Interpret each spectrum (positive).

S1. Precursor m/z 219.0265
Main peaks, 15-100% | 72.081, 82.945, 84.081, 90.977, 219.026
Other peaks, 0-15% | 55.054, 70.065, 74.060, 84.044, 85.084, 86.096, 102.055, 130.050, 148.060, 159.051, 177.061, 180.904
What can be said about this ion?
By mass alone: 130.050 C5H8NO3+, 84.044 C4H6NO+. No confident formula. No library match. Retention time: 15 s.

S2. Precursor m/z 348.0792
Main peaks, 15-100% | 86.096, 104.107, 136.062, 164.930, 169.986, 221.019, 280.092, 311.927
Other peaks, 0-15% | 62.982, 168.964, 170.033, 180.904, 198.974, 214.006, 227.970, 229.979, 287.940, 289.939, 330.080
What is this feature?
By mass alone: 136.062 C5H6N5+, 104.107 C5H14NO+, 86.096 C5H12N+. Possible markers: 136.062 (protonated adenine), 104.107 (choline), 86.096 (leucine or isoleucine immonium). No confident formula. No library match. Retention time: 15 s.

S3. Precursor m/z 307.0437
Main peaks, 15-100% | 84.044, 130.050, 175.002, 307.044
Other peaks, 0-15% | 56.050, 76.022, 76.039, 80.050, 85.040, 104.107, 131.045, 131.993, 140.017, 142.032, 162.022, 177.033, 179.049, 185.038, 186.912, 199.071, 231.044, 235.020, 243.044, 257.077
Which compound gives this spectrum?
Losses from the precursor: C5H8O4 to 175.002. By mass alone: 130.050 C5H8NO3+, 85.040 C3H5N2O+, 84.044 C4H6NO+, 76.039 C2H6NO2+. Possible markers: 84.044 (glutamate or glutamine fragment). Formula candidates: C8H12N4O7P+ (64% of fragment height). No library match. Retention time: 16 s.

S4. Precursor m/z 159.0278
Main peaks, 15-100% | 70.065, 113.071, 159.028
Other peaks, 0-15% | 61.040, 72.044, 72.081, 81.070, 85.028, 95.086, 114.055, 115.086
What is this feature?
Ion formula C5H4N4NaO+; adduct and structure open. Possibly formed in the source. Retention time: 17 s.

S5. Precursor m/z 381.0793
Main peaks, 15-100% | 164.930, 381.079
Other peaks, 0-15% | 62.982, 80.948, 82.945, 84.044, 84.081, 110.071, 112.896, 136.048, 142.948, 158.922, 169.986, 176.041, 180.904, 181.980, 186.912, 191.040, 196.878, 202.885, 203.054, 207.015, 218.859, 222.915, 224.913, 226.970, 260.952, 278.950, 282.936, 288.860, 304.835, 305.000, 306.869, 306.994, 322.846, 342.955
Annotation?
Likely inorganic or metal-containing ion. (p = 0.80). Retention time: 18 s.

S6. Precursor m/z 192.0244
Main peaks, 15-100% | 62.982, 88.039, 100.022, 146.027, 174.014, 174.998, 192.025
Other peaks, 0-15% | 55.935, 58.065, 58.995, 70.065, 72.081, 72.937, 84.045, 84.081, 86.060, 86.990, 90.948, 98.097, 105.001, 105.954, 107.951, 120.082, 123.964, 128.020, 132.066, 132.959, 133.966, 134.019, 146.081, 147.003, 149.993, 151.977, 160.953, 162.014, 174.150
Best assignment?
Losses from the precursor: NH3 to 174.998, H2O to 174.014, CH3NO to 147.003, C5H7NO3 to 62.982. No confident formula. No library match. Retention time: 18 s.

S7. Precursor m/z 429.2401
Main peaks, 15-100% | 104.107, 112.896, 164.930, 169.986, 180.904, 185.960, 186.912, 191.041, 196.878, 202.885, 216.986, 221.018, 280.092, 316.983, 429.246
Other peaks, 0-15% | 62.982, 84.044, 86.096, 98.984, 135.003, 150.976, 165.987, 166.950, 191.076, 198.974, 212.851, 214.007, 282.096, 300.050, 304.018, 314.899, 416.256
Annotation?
By mass alone: 104.107 C5H14NO+, 86.096 C5H12N+, 84.044 C4H6NO+. Possible markers: 104.107 (choline). No confident formula. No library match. Retention time: 19 s.

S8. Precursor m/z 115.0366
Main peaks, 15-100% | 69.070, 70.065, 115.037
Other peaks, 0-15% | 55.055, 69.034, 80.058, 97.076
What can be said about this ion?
No confident formula. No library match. Retention time: 19 s.

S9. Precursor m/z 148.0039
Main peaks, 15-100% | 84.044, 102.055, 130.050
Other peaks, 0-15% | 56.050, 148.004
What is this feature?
Ion formula C2H7NNaO3S+; adduct and structure open. Another ion of the same compound would help confirm this. Some main peaks are unassigned, so the spectrum may be mixed. Retention time: 19 s.

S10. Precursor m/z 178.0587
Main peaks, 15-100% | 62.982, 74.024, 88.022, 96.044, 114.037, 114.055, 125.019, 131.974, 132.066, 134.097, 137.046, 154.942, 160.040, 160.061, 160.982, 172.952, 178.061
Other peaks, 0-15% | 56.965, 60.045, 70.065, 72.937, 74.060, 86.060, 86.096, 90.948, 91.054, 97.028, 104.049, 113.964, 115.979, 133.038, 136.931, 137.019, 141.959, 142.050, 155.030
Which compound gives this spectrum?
By mass alone: 137.046 C5H5N4O+, 132.066 C5H10NO3+, 114.055 C5H8NO2+, 97.028 C5H5O2+, 96.044 C5H6NO+, 86.060 C4H8NO+, 74.060 C3H8NO+, 74.024 C2H4NO2+, 70.065 C4H8N+, 60.045 C2H6NO+. No confident formula. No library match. Retention time: 20 s.

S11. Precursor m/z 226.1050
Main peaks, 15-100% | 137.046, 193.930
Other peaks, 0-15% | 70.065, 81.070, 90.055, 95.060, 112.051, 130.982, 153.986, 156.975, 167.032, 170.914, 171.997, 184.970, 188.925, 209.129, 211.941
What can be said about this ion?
Ion formula C9H17NNaO4+; adduct and structure open. This scan alone may not settle the call. Retention time: 20 s.

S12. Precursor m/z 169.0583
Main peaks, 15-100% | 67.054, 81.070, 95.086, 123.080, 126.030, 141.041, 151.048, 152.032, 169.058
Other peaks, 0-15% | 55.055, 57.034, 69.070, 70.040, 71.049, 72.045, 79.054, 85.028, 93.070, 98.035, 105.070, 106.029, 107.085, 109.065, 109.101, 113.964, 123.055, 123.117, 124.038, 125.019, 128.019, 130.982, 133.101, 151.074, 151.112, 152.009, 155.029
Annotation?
Ion C5H10N2NaO3+, likely [M+Na]+ of C5H10N2O3; structure open. Retention time: 20 s.

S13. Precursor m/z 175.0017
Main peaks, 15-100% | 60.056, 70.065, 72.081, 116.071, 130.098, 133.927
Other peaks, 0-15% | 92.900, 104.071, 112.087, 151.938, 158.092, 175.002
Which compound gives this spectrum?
Best ion formula, uncertain: C5H4KN4O+. Another ion of the same compound would help confirm this. Some main peaks are unassigned, so the spectrum may be mixed. Retention time: 21 s.

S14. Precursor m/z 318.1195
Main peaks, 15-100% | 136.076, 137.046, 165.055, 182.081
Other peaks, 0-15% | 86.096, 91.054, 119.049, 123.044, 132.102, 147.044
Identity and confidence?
Formula candidates: C14H16N5O4+ (95% of fragment height). If right, neutral C14H15N5O4, [M+H]+. Assuming C14H16N5O4+: fragment formulas: 182.081 C9H12NO3+, 165.055 C9H9O3+, 147.044 C9H7O2+, 137.046 C5H5N4O+, 136.076 C8H10NO+, 123.044 C7H7O2+, 119.049 C8H7O+. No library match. Retention time: 21 s.

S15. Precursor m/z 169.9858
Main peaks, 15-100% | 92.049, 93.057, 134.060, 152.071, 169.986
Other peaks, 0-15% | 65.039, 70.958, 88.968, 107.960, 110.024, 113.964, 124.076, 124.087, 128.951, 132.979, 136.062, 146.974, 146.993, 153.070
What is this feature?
No confident formula. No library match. Retention time: 22 s.

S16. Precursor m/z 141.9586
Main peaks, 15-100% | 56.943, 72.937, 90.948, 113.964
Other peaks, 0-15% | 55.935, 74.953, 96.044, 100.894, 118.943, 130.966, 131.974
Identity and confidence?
Likely inorganic or metal-containing ion. (p = 0.80). Retention time: 22 s.

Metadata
Instrument: Q Exactive
Preparation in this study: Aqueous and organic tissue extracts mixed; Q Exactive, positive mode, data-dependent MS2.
Run details: method: Q Exactive, positive mode, ddMS2; run type: pooled QC
Dataset: Mice GIMap Oesophagus Positive
